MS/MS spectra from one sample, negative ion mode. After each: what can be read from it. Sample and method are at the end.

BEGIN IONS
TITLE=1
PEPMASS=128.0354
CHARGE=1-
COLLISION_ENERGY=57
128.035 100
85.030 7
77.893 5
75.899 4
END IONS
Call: The ion is C5H6NO3-. Observed at 1.7 min.

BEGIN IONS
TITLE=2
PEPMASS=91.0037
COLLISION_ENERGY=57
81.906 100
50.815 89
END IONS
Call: Ion formula probably C2H3O4-. A better scan would help confirm this. Observed at 1.7 min.

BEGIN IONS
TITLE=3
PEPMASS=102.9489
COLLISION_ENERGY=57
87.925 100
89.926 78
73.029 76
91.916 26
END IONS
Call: Likely inorganic or metal-containing ion. A better scan would help confirm this. Observed at 1.7 min.

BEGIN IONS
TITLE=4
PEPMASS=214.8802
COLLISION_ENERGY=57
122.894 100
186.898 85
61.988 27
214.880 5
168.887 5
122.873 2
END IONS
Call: Likely inorganic or metal-containing ion. Observed at 1.7 min.

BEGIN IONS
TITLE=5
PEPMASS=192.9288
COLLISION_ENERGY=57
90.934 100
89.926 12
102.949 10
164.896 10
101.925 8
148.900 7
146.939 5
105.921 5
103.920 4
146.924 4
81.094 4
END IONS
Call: Likely inorganic or metal-containing ion. Observed at 1.8 min.

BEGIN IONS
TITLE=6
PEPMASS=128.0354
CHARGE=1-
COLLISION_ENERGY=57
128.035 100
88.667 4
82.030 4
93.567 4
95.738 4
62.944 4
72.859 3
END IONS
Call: The ion is C5H6NO3-. A better scan would help confirm this. Observed at 1.8 min.

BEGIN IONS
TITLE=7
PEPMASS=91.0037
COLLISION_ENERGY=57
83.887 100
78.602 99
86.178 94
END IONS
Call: Ion formula probably C2H3O4-. A better scan would help confirm this. Observed at 1.8 min.

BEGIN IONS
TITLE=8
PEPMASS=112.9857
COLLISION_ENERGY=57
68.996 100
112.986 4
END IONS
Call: [M-H]- of C2HF3O2, probably Trifluoroacetic acid, O=C(O)C(F)(F)F. Class: Carboxylic acids and derivatives. A better scan would help confirm this. Observed at 1.8 min.
Possible structures for C2HF3O2 [M-H]- (probability): Trifluoroacetic acid, O=C(O)C(F)(F)F 72%; other 28%
Peaks: 112.986: C2F3O2- precursor; 68.996: CF3- (CO2 lost)

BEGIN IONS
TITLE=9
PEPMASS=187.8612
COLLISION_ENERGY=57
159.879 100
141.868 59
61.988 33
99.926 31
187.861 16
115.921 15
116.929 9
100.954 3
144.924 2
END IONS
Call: Likely inorganic or metal-containing ion. Observed at 1.8 min.

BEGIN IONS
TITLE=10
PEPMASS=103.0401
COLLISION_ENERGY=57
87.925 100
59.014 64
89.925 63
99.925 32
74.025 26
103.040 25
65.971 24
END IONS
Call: Ion C4H7O3-, likely [M-H]- of C4H8O3; structure open. Much of the strong signal is not assigned to this ion. The spectrum may be mixed. Observed at 1.8 min.

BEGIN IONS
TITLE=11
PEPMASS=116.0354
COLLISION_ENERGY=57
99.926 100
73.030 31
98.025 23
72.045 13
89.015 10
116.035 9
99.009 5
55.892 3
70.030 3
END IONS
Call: The ion is C4H6NO3-. Much of the strong signal is not assigned to this ion. The spectrum may be mixed. Observed at 1.8 min.

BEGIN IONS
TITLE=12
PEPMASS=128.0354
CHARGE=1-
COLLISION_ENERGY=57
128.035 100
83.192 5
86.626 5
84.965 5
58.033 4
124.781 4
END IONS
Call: The ion is C5H6NO3-. A better scan would help confirm this. Observed at 1.8 min.

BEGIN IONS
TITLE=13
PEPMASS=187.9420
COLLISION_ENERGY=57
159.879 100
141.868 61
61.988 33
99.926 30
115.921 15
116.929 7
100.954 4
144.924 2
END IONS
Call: Likely inorganic or metal-containing ion. The spectrum may be mixed. Observed at 1.8 min.

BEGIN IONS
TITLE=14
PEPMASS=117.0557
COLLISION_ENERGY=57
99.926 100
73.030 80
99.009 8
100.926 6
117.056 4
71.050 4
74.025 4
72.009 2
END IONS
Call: Ion formula probably C5H9O3-. This spectrum alone may not be enough to confirm it. The spectrum may be mixed. Observed at 1.8 min.

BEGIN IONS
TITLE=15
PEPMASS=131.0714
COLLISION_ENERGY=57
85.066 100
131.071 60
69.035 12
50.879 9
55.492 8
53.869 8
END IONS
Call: The ion is C6H11O3-. Class: Fatty Acyls. Observed at 1.9 min.
Peaks: 131.071: C6H11O3- precursor; 85.066: C5H9O- (CH2O2 lost); 69.035: C4H5O- (C2H6O2 lost)

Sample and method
Organism listed for the study: Eggerthella lenta
MS platform: Thermo Q Exactive HF hybrid Orbitrap
Sample: time: 44; chromatography: HILIC; ACQUITY UPLC BEH Amide (150 x 2.1mm,1.7um); strain: 2243; sample: HR_2243_TP3i_1; material: Bacterial culture supernatant
Project: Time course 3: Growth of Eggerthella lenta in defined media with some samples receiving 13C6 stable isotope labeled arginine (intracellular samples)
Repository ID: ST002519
